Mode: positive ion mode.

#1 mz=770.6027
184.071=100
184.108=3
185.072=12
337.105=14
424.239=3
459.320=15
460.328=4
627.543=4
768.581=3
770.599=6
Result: Tentative composition C44H85NO7P+. Retention 567 s.

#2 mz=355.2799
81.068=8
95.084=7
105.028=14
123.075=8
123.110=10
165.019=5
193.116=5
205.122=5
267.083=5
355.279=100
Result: Not annotated. Retention 625 s.

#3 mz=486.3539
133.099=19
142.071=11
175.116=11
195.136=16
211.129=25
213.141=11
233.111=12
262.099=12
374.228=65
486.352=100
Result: No confident match or formula. Retention 588 s.

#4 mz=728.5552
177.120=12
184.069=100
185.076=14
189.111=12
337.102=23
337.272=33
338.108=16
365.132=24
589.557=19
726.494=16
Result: Tentative composition C41H79NO7P+. Retention 554 s.

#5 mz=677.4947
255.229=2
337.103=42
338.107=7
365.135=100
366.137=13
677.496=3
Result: Formula candidates: C38H70NaO8+, score 0.31. Retention 697 s.

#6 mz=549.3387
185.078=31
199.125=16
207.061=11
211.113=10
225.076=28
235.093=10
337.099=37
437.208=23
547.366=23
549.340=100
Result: Unknown. Retention 555 s.

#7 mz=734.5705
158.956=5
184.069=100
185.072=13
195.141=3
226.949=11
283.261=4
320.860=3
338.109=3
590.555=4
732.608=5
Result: Tentative composition C40H81NO8P+. Retention 791 s.

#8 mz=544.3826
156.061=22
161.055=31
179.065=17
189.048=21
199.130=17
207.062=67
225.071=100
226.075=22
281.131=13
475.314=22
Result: Not annotated. Retention 556 s.

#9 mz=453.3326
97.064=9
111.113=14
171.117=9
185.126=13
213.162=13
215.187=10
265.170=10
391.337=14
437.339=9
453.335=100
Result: Tentative composition C30H45O3+. A better scan would help confirm this. Retention 557 s.

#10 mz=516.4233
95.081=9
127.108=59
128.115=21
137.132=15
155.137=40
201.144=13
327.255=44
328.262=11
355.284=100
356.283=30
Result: Ion formula C29H58NO6+; adduct and structure open. A better scan would help confirm this. Retention 653 s.

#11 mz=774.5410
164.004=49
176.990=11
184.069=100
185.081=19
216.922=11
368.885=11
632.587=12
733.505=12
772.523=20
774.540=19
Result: Tentative composition C45H77NO7P+. Much of the strong signal is not assigned to this ion. Retention 794 s.

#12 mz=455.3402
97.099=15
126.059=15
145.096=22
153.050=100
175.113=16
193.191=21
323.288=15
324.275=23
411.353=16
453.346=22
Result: By mass alone: 145.096 C6H13N2O2+. Retention 573 s.

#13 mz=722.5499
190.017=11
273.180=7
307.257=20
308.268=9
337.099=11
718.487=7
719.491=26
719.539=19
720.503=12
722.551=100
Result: Tentative composition C40H77NNaO8+. This ion alone may not settle the call. Retention 645 s.

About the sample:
Species: Homo sapiens
Instrument: maXis
Study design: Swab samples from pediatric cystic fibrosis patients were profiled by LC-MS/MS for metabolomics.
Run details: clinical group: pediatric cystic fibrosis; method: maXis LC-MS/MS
Title: Pediatric CF samples
